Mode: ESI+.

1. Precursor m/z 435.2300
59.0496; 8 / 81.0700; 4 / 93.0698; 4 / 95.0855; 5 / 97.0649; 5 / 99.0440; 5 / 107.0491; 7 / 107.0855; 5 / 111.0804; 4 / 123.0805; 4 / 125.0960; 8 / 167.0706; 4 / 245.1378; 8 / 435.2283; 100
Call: Tentative composition C26H36KO3+. This ion alone may not settle the call. Eluted at 162 s.
Peak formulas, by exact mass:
  59.0496 C3H7O+
  81.0700 C6H9+
  93.0698 C7H9+
  95.0855 C7H11+
  97.0649 C6H9O+
  99.0440 C5H7O2+
  107.0491 C7H7O+
  107.0855 C8H11+
  111.0804 C7H11O+
  123.0805 C8H11O+
  125.0960 C8H13O+
  167.0706 C9H11O3+
  435.2283 C26H36KO3+ (precursor)

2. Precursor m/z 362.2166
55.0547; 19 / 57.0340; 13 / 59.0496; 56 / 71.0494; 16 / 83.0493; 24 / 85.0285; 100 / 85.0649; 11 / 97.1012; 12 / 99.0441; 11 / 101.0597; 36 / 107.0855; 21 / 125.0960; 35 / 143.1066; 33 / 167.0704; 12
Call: Tentative composition C17H32NO7+. This ion alone may not settle the call. Eluted at 162 s.
Peak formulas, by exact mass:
  55.0547 C4H7+
  57.0340 C3H5O+
  59.0496 C3H7O+
  71.0494 C4H7O+
  83.0493 C5H7O+
  85.0285 C4H5O2+
  85.0649 C5H9O+
  97.1012 C7H13+
  99.0441 C5H7O2+
  101.0597 C5H9O2+
  107.0855 C8H11+
  125.0960 C8H13O+
  143.1066 C8H15O2+
  167.0704 C9H11O3+

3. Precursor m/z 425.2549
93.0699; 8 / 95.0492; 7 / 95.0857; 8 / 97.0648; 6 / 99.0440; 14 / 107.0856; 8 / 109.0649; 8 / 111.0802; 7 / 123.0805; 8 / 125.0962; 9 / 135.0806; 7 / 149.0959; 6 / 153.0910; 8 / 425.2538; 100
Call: Small ions: 135.0806 C9H11O+, 125.0962 C8H13O+, 123.0805 C8H11O+, 109.0649 C7H9O+, 107.0856 C8H11+, 99.0440 C5H7O2+, 97.0648 C6H9O+, 95.0857 C7H11+, 95.0492 C6H7O+, 93.0699 C7H9+. Candidate ion formulas, none certain: C24H33N4O3+ (100% of fragment height). Eluted at 163 s.

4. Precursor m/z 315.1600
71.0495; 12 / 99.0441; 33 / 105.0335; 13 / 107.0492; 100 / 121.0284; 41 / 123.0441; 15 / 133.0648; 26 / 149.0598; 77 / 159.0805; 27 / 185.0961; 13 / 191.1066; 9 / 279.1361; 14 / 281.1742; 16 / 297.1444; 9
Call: Likely Platyphyllonol, O=C(CCc1ccc(O)cc1)CC(O)CCc1ccc(O)cc1 or a close isomer (C19H22O4, [M+H]+). Eluted at 164 s.
Peak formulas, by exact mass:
  71.0495 C4H7O+
  99.0441 C5H7O2+
  105.0335 C7H5O+
  107.0492 C7H7O+
  121.0284 C7H5O2+
  123.0441 C7H7O2+
  133.0648 C9H9O+
  149.0598 C9H9O2+
  159.0805 C11H11O+
  185.0961 C13H13O+
  191.1066 C12H15O2+
Chance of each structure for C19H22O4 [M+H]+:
  Platyphyllonol, O=C(CCc1ccc(O)cc1)CC(O)CCc1ccc(O)cc1, p=36%
  something else, p=64%

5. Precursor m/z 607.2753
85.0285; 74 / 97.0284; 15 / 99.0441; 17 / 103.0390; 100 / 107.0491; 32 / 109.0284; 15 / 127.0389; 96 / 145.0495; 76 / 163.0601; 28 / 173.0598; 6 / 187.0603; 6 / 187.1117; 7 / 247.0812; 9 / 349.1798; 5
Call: C31H43O12+; most likely C31H42O12 as [M+H]+. No structure assigned. Eluted at 164 s.
Peak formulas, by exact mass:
  85.0285 C4H5O2+
  97.0284 C5H5O2+
  99.0441 C5H7O2+
  103.0390 C4H7O3+
  107.0491 C7H7O+
  109.0284 C6H5O2+
  127.0389 C6H7O3+
  145.0495 C6H9O4+
  163.0601 C6H11O5+
  173.0598 C11H9O2+
  187.0603 C8H11O5+
  187.1117 C13H15O+
  247.0812 C10H15O7+
  349.1798 C23H25O3+
Chance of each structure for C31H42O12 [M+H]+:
  CC(O)(CC(=O)O)CC(=O)OCC1OC(OC(CCCCc2ccc(O)cc2)CCc2ccc(O)cc2)C(O)C(O)C1O (in silico), p=13%
  something else, p=87%

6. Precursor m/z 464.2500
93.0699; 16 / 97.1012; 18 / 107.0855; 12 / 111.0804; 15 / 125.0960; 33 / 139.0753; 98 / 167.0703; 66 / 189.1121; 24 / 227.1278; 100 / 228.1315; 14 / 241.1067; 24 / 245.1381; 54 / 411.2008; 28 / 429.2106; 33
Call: Tentative composition C21H38NO10+. Eluted at 165 s.
Peak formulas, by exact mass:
  93.0699 C7H9+
  97.1012 C7H13+
  107.0855 C8H11+
  111.0804 C7H11O+
  125.0960 C8H13O+
  139.0753 C8H11O2+
  167.0703 C9H11O3+
  189.1121 C9H17O4+
  227.1278 C12H19O4+
  241.1067 C12H17O5+
  245.1381 C12H21O5+
  411.2008 C21H31O8+ loss of 2 H2O + NH3
  429.2106 C21H33O9+ loss of H2O + NH3

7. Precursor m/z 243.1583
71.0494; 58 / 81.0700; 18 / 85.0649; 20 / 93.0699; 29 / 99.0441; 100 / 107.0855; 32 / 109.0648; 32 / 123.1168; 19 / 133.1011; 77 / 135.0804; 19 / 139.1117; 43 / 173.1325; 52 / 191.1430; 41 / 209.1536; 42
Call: C13H23O4+; most likely C13H22O4 as [M+H]+. No structure assigned. Eluted at 165 s.
Peak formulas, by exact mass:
  71.0494 C4H7O+
  81.0700 C6H9+
  85.0649 C5H9O+
  93.0699 C7H9+
  99.0441 C5H7O2+
  107.0855 C8H11+
  109.0648 C7H9O+
  123.1168 C9H15+
  133.1011 C10H13+
  139.1117 C9H15O+

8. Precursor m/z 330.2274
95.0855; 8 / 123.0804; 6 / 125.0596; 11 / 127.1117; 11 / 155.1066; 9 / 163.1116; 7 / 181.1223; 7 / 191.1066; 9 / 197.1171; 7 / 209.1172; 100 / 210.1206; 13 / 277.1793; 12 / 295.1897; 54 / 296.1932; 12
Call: C17H32NO5+; most likely C17H28O5 as [M+NH4]+. No structure assigned. Much of the strong signal is not assigned to this ion. Eluted at 166 s.

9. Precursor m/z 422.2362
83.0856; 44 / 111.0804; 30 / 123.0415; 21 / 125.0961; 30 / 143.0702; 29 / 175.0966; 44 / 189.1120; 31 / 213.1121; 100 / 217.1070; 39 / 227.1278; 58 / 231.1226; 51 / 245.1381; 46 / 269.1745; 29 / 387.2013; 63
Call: Tentative composition C19H36NO9+. Eluted at 166 s.
Peak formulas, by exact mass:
  83.0856 C6H11+
  111.0804 C7H11O+
  125.0961 C8H13O+
  143.0702 C7H11O3+
  175.0966 C8H15O4+
  189.1120 C9H17O4+
  213.1121 C11H17O4+
  217.1070 C10H17O5+
  227.1278 C12H19O4+
  231.1226 C11H19O5+
  245.1381 C12H21O5+
  269.1745 C15H25O4+
  387.2013 C19H31O8+ loss of H2O + NH3

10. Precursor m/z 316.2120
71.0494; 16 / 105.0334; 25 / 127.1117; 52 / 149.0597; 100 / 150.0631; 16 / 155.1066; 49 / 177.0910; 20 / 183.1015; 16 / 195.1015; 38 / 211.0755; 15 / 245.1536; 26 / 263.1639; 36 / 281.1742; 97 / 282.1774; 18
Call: C16H30NO5+; most likely C16H26O5 as [M+NH4]+. No structure assigned. Eluted at 166 s.
Peak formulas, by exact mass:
  71.0494 C4H7O+
  105.0334 C7H5O+
  127.1117 C8H15O+
  149.0597 C9H9O2+
  155.1066 C9H15O2+
  183.1015 C10H15O3+
  245.1536 C16H21O2+ loss of H9NO3
  263.1639 C16H23O3+ loss of 2 H2O + NH3
  281.1742 C16H25O4+ loss of H2O + NH3

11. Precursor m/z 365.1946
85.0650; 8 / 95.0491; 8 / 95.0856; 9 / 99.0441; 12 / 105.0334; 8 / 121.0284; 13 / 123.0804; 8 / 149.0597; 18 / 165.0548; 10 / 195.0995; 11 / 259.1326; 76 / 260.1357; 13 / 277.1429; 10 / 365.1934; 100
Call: Small ions: 123.0804 C8H11O+, 99.0441 C5H7O2+, 95.0856 C7H11+, 95.0491 C6H7O+, 85.0650 C5H9O+. Eluted at 167 s.

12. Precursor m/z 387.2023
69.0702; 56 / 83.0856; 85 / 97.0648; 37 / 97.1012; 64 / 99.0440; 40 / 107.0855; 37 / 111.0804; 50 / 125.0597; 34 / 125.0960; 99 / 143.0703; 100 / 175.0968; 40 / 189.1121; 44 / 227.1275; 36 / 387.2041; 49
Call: C19H31O8+; most likely C19H30O8 as [M+H]+. No structure assigned. Eluted at 167 s.
Peak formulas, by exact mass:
  69.0702 C5H9+
  83.0856 C6H11+
  97.0648 C6H9O+
  97.1012 C7H13+
  99.0440 C5H7O2+
  107.0855 C8H11+
  111.0804 C7H11O+
  125.0597 C7H9O2+
  125.0960 C8H13O+
  143.0703 C7H11O3+
  175.0968 C8H15O4+
  189.1121 C9H17O4+
  227.1275 C12H19O4+
  387.2041 C19H31O8+ (precursor)

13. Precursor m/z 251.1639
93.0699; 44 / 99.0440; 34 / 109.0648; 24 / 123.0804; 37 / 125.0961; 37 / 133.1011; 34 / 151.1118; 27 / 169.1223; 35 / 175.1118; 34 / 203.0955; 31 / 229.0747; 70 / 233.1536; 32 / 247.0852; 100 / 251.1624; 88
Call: Precursor loses H2O to 233.1536. Small ions: 169.1223 C10H17O2+, 151.1118 C10H15O+, 133.1011 C10H13+, 125.0961 C8H13O+, 123.0804 C8H11O+, 109.0648 C7H9O+, 99.0440 C5H7O2+, 93.0699 C7H9+. Eluted at 167 s.

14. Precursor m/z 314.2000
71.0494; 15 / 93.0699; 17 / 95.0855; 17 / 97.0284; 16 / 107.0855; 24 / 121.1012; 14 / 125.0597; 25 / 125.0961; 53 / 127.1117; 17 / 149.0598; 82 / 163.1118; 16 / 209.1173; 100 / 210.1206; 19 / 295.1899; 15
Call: Small ions: 163.1118 C11H15O+, 127.1117 C8H15O+, 125.0961 C8H13O+, 121.1012 C9H13+, 107.0855 C8H11+, 97.0284 C5H5O2+, 95.0855 C7H11+, 93.0699 C7H9+, 71.0494 C4H7O+. Eluted at 168 s.

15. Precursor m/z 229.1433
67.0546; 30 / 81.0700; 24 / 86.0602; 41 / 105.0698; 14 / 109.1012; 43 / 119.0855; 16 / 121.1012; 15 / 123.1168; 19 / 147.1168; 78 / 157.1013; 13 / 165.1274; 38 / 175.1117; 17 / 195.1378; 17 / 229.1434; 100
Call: A weak lead: FA 12:2;O2, C12H20O4, [M+H]+. Eluted at 168 s.
Peak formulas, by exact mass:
  67.0546 C5H7+
  81.0700 C6H9+
  105.0698 C8H9+
  109.1012 C8H13+
  119.0855 C9H11+
  121.1012 C9H13+
  123.1168 C9H15+
  147.1168 C11H15+ loss of CH6O4
  157.1013 C12H13+ loss of H8O4
  165.1274 C11H17O+ loss of CH2O2 + H2O
  175.1117 C12H15O+ loss of 3 H2O
  229.1434 C12H21O4+ (precursor)

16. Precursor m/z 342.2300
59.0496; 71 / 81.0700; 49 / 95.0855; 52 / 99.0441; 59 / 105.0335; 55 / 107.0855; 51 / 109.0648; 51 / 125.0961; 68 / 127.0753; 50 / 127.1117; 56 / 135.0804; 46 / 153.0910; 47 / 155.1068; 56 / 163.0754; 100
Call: Small ions: 127.1117 C8H15O+, 125.0961 C8H13O+, 109.0648 C7H9O+, 107.0855 C8H11+, 99.0441 C5H7O2+, 95.0855 C7H11+, 81.0700 C6H9+, 59.0496 C3H7O+. Candidate ion formulas, none certain: C17H33N3O2P+ (100% of fragment height). Eluted at 168 s.

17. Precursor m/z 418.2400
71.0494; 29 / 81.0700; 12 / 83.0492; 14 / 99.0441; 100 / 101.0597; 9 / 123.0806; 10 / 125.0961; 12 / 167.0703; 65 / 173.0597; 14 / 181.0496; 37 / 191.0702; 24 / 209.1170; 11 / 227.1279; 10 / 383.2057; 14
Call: Tentative composition C24H36NO3S+. This ion alone may not settle the call. Eluted at 168 s.
Peak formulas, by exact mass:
  71.0494 C4H7O+
  81.0700 C6H9+
  83.0492 C5H7O+
  99.0441 C5H7O2+
  101.0597 C5H9O2+
  123.0806 C8H11O+
  125.0961 C8H13O+
  167.0703 C9H11O3+
  173.0597 C11H9O2+
  191.0702 C11H11O3+
  209.1170 C12H17O3+
  383.2057 C24H31O2S+ loss of H2O + NH3

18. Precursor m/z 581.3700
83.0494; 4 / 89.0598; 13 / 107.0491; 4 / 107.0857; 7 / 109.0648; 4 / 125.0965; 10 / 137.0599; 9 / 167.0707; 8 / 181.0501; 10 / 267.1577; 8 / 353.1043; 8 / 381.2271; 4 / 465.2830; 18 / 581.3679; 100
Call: Small ions: 125.0965 C8H13O+, 109.0648 C7H9O+, 107.0857 C8H11+, 107.0491 C7H7O+, 89.0598 C4H9O2+, 83.0494 C5H7O+. Commonly read as 89.0598 (polyethylene glycol unit), though other structures fit. Candidate ion formulas, none certain: C32H53O9+ (94% of fragment height). Eluted at 169 s.

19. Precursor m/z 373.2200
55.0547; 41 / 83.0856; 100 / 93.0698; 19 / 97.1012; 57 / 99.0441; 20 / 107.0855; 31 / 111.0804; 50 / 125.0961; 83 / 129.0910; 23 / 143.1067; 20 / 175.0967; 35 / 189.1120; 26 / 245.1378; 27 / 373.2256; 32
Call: C19H33O7+; most likely C19H32O7 as [M+H]+. No structure assigned. Eluted at 169 s.
Peak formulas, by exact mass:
  55.0547 C4H7+
  83.0856 C6H11+
  93.0698 C7H9+
  97.1012 C7H13+
  99.0441 C5H7O2+
  107.0855 C8H11+
  111.0804 C7H11O+
  125.0961 C8H13O+
  129.0910 C7H13O2+
  143.1067 C8H15O2+
  175.0967 C8H15O4+
  189.1120 C9H17O4+
  245.1378 C12H21O5+
  373.2256 C19H33O7+ (precursor)

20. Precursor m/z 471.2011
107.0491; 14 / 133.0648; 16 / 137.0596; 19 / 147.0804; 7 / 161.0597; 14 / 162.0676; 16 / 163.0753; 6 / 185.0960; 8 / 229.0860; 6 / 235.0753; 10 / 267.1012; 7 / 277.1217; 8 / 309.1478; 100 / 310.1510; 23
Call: Tentative composition C26H31O8+. Eluted at 170 s.
Peak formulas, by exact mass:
  107.0491 C7H7O+
  133.0648 C9H9O+
  137.0596 C8H9O2+
  147.0804 C10H11O+
  161.0597 C10H9O2+
  162.0676 C10H10O2+•
  163.0753 C10H11O2+
  185.0960 C13H13O+
  229.0860 C14H13O3+
  235.0753 C16H11O2+
  267.1012 C17H15O3+
  277.1217 C19H17O2+
  309.1478 C20H21O3+

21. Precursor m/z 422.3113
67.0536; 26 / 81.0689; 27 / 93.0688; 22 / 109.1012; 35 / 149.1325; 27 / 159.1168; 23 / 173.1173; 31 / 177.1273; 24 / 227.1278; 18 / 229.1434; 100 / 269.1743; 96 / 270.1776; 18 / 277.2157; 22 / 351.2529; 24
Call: Probably MG 18:1;O3, C21H40O7, as [M+NH4]+. Eluted at 170 s.
Peak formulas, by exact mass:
  67.0536 C5H7+
  81.0689 C6H9+
  109.1012 C8H13+
  149.1325 C11H17+
  159.1168 C12H15+
  173.1173 C9H17O3+
  177.1273 C12H17O+
  227.1278 C12H19O4+
  229.1434 C12H21O4+
  277.2157 C18H29O2+
  351.2529 C21H35O4+ loss of H9NO3

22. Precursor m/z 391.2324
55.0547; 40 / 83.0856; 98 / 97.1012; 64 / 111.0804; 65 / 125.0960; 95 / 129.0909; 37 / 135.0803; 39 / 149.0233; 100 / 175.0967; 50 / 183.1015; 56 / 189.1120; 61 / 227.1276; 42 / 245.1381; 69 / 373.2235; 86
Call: Tentative composition C19H35O8+. Eluted at 171 s.
Peak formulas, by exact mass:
  55.0547 C4H7+
  83.0856 C6H11+
  97.1012 C7H13+
  111.0804 C7H11O+
  125.0960 C8H13O+
  129.0909 C7H13O2+
  135.0803 C9H11O+
  149.0233 C8H5O3+
  175.0967 C8H15O4+
  183.1015 C10H15O3+
  189.1120 C9H17O4+
  227.1276 C12H19O4+
  245.1381 C12H21O5+
  373.2235 C19H33O7+ loss of H2O

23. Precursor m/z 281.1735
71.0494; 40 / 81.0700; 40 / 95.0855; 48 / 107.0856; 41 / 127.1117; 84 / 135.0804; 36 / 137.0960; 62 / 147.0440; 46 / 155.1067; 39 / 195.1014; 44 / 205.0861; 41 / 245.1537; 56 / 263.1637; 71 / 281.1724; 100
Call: Precursor loses H2O to 263.1637, 2 H2O to 245.1537. Candidate ion formulas, none certain: C16H25O4+ (95% of fragment height). If C16H25O4+: fragments: 263.1637 C16H23O3+, 245.1537 C16H21O2+, 195.1014 C11H15O3+, 155.1067 C9H15O2+, 147.0440 C9H7O2+, 137.0960 C9H13O+, 135.0804 C9H11O+, 127.1117 C8H15O+, 107.0856 C8H11+, 95.0855 C7H11+, 81.0700 C6H9+, 71.0494 C4H7O+. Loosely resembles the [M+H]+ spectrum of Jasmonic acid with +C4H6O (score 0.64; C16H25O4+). Eluted at 171 s.

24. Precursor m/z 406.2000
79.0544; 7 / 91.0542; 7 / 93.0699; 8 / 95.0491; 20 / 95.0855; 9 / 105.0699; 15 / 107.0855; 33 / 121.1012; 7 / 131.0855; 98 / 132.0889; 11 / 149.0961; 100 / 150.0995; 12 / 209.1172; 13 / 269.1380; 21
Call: Small ions: 149.0961 C10H13O+, 131.0855 C10H11+, 121.1012 C9H13+, 107.0855 C8H11+, 105.0699 C8H9+, 95.0855 C7H11+, 95.0491 C6H7O+, 93.0699 C7H9+, 91.0542 C7H7+, 79.0544 C6H7+. Candidate ion formulas, none certain: C17H32N3O6S+ (97% of fragment height). Eluted at 171 s.

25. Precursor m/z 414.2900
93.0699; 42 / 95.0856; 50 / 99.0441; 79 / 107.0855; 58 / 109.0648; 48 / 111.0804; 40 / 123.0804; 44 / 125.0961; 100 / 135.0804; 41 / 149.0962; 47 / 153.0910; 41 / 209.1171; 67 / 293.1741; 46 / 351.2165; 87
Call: Small ions: 149.0962 C10H13O+, 135.0804 C9H11O+, 125.0961 C8H13O+, 123.0804 C8H11O+, 111.0804 C7H11O+, 109.0648 C7H9O+, 107.0855 C8H11+, 99.0441 C5H7O2+, 95.0856 C7H11+, 93.0699 C7H9+. Eluted at 171 s.

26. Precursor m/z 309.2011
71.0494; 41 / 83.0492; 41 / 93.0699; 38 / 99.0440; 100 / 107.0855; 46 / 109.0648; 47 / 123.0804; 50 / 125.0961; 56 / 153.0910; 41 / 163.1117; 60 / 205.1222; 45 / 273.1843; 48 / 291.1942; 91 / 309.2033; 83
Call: Small ions: 163.1117 C11H15O+, 125.0961 C8H13O+, 123.0804 C8H11O+, 109.0648 C7H9O+, 107.0855 C8H11+, 99.0440 C5H7O2+, 93.0699 C7H9+, 83.0492 C5H7O+, 71.0494 C4H7O+. Eluted at 172 s.

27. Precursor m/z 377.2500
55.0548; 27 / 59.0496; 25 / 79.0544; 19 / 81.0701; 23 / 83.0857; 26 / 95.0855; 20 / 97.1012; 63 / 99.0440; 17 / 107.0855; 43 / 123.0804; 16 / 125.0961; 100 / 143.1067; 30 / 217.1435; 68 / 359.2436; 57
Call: Small ions: 143.1067 C8H15O2+, 125.0961 C8H13O+, 123.0804 C8H11O+, 107.0855 C8H11+, 99.0440 C5H7O2+, 97.1012 C7H13+, 95.0855 C7H11+, 83.0857 C6H11+, 81.0701 C6H9+, 79.0544 C6H7+, 59.0496 C3H7O+, 55.0548 C4H7+. Eluted at 172 s.

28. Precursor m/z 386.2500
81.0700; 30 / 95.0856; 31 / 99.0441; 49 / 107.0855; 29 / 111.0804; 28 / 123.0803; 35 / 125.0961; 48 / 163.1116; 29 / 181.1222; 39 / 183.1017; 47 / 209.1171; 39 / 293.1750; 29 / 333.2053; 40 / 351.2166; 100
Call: Small ions: 125.0961 C8H13O+, 111.0804 C7H11O+, 107.0855 C8H11+, 99.0441 C5H7O2+, 95.0856 C7H11+, 81.0700 C6H9+. Eluted at 173 s.

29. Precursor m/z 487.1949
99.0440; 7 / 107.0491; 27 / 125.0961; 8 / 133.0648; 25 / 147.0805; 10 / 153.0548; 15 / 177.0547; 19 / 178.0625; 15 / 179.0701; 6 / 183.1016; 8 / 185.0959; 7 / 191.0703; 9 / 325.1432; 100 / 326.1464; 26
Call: Precursor loses C6H10O5 to 325.1432. Candidate ion formulas, none certain: C26H31O9+ (93% of fragment height). If C26H31O9+: main product ions: 325.1432 C20H21O4+, 191.0703 C11H11O3+, 185.0959 C13H13O+, 183.1016 C10H15O3+, 179.0701 C10H11O3+, 177.0547 C10H9O3+, 153.0548 C8H9O3+, 147.0805 C10H11O+, 133.0648 C9H9O+, 125.0961 C8H13O+, 107.0491 C7H7O+, 99.0440 C5H7O2+. Eluted at 173 s.

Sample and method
Source: Homo sapiens
Instrument: Q Exactive
Material: arm skin swab
Time: day 6
Method: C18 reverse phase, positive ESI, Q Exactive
Extract: ethanol-water (9:1)
Keywords: SEED, untargeted metabolomics, fecal
Accession: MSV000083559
